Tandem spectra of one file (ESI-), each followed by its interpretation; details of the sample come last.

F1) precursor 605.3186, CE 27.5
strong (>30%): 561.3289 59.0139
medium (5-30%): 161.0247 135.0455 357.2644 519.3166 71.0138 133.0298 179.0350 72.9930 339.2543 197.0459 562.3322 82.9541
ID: Mass differences fit CO2 to 561.3289. Ranked ion formulas (unconfirmed): C29H49O13-, score 0.74. Assuming C29H49O13-: main product ions: 561.3289 C28H49O11-, 59.0139 C2H3O2-. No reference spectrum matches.

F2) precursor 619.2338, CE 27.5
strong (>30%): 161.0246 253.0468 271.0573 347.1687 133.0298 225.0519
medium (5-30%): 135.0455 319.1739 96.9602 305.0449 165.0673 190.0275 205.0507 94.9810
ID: No confident formula. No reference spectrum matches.

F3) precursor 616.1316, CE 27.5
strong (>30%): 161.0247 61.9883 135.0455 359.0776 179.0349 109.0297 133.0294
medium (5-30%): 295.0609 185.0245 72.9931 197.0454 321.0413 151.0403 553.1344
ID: Ranked ion formulas (unconfirmed): C28H26NO15-, score 0.78. Assuming C28H26NO15-: fragment formulas: 161.0247 C9H5O3-, 135.0455 C8H7O2-. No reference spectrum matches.

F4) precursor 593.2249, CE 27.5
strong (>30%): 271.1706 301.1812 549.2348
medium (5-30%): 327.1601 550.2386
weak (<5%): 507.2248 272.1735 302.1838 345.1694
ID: Mass differences fit CO2 to 549.2348. Assigned ions: 549.2348 C28H37O11-, 327.1601 C20H23O4-, 301.1812 C19H25O3-, 271.1706 C18H23O2-. Best ion formula, uncertain: C29H37O13-. Estimated probability 0.83.

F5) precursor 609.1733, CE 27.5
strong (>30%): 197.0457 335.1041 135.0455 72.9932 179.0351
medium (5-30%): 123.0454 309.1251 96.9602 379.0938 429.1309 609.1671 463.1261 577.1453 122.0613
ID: Fragments with one fitting formula: 123.0454 C7H7O2-, 122.0613 C7H8NO-, 72.9932 C2HO3-. Ranked ion formulas (unconfirmed): C30H29N2O12-, score 0.10. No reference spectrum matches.

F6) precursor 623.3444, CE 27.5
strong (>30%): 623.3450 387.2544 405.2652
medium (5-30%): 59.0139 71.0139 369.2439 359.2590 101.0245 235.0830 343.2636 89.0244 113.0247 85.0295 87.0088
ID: Ranked ion formulas (unconfirmed): C33H51O11-, score 0.81. Assuming C33H51O11-: fragments: 405.2652 C24H37O5-, 387.2544 C24H35O4-, 71.0139 C3H3O2-, 59.0139 C2H3O2-. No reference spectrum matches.

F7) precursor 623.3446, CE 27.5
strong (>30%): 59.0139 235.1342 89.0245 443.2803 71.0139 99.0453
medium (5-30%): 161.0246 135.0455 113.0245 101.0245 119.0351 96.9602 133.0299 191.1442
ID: Main product ions: 235.1342 C14H19O3-, 89.0245 C3H5O3-, 59.0139 C2H3O2-. Best ion formula, uncertain: C33H51O11-. Estimated probability 0.60.

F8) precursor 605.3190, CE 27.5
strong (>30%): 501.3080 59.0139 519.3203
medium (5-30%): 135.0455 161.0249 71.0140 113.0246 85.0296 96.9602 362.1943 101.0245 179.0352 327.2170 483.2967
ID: Mass differences fit C3H2O3 to 519.3203. Peaks explained: 501.3080 C26H45O9-, 161.0249 C9H5O3-, 135.0455 C8H7O2-, 113.0246 C5H5O3-, 71.0140 C3H3O2-, 59.0139 C2H3O2-. Ion C29H49O13-, likely [M-H]- of C29H50O13; structure open. Estimated probability 0.88.

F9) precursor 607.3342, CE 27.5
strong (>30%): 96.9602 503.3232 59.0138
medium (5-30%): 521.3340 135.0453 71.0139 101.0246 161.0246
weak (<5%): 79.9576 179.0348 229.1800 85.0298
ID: Mass differences fit C3H2O3 to 521.3340. Fragments with one fitting formula: 101.0246 C4H5O3-, 71.0139 C3H3O2-, 59.0138 C2H3O2-. No confident formula. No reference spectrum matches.

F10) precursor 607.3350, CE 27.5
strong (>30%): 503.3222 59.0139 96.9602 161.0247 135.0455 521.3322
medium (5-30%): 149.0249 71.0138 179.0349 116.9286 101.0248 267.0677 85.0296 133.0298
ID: Fragments with one fitting formula: 101.0248 C4H5O3-, 71.0138 C3H3O2-, 59.0139 C2H3O2-. No confident formula. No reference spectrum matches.

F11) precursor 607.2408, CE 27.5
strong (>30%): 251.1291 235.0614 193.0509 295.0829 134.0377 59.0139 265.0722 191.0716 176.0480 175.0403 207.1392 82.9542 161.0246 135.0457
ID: Assigned ions: 295.0829 C14H15O7-, 251.1291 C14H19O4-, 235.0614 C12H11O5-, 193.0509 C10H9O4-. Ion C30H39O13-, likely [M-H]- of C30H40O13; structure open. Estimated probability 0.79.

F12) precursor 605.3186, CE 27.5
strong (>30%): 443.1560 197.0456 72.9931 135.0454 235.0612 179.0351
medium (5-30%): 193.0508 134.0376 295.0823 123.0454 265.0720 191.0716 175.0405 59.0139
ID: Fragments with one fitting formula: 123.0454 C7H7O2-, 72.9931 C2HO3-, 59.0139 C2H3O2-. Ranked ion formulas (unconfirmed): C29H49O13-, score 0.82. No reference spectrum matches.

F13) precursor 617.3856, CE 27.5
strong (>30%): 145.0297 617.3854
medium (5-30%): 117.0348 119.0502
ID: Main product ions: 145.0297 C9H5O2-, 119.0502 C8H7O-, 117.0348 C8H5O-. Tentatively 3-O-E-p-coumaroyl alphitolic acid, C=C(C)C1CCC2(C(=O)O)CCC3(C)C(CCC4C5(C)CC(O)C(OC(=O)C=Cc6ccc(O)cc6)C(C)(C)C5CCC43C)C12 or a related isomer (C39H54O6, [M-H]-). Likely class: Prenol lipids. Estimated probability 0.66.
Candidates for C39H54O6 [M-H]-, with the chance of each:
3-O-cis-Coumaroylmaslinic acid, CC1(C)CCC2(C(=O)O)CCC3(C)C(=CCC4C5(C)CC(O)C(OC(=O)C=Cc6ccc(O)cc6)C(C)(C)C5CCC43C)C2C1: 10%
CC1CCC2(C(=O)O)CCC3(C)C(=CCC4C5(C)CC(O)C(OC(=O)C=Cc6ccc(O)cc6)C(C)(C)C5CCC43C)C2C1C: 5%
3-O-E-p-coumaroyl alphitolic acid, C=C(C)C1CCC2(C(=O)O)CCC3(C)C(CCC4C5(C)CC(O)C(OC(=O)C=Cc6ccc(O)cc6)C(C)(C)C5CCC43C)C12: 5%
CC1CC(C(=O)O)C2CCC3(C)C(=CCC4C5(C)CC(O)C(OC(=O)C=Cc6ccc(O)cc6)C(C)(C)C5CCC43C)C2C1C: 4%
not listed: 76%

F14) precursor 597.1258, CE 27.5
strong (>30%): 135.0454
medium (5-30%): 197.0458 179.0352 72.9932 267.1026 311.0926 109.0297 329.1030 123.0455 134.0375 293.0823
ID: Fragments: 197.0458 C9H9O5-, 135.0454 C8H7O2-. Best ion formula, uncertain: C29H25O14-. Estimated probability 0.63.
Candidates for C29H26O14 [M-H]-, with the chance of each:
Yunnaneic acid F, O=C(C=CC1=CC2C(c3ccc(O)c(O)c3)C(C(=O)O)C1C1(O)OC(=O)CC21O)OC(Cc1ccc(O)c(O)c1)C(=O)O: 14%
not listed: 86%

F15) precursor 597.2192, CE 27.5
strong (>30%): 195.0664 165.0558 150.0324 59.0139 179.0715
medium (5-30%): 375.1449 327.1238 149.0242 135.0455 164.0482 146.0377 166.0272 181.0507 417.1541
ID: Fragment formulas: 195.0664 C10H11O4-, 165.0558 C9H9O3-, 59.0139 C2H3O2-. Tentatively Citrusin A, COc1cc(C=CCO)ccc1OC(CO)C(O)c1ccc(OC2OC(CO)C(O)C(O)C2O)c(OC)c1 or a related isomer (C26H34O12, [M+CH3COO]-). Likely class: Lignan glycosides. Estimated probability 0.52.
Candidates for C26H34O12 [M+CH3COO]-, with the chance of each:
Citrusin A, COc1cc(C=CCO)ccc1OC(CO)C(O)c1ccc(OC2OC(CO)C(O)C(O)C2O)c(OC)c1: 52%
COc1ccc(C=CCO)cc1OC(CO)C(O)c1ccc(OC2OC(CO)C(O)C(O)C2O)c(OC)c1: 8%
COc1cc(C(O)C(CO)Oc2ccc(C=CCOC3OC(CO)C(O)C(O)C3O)cc2OC)ccc1O: 3%
not listed: 37%
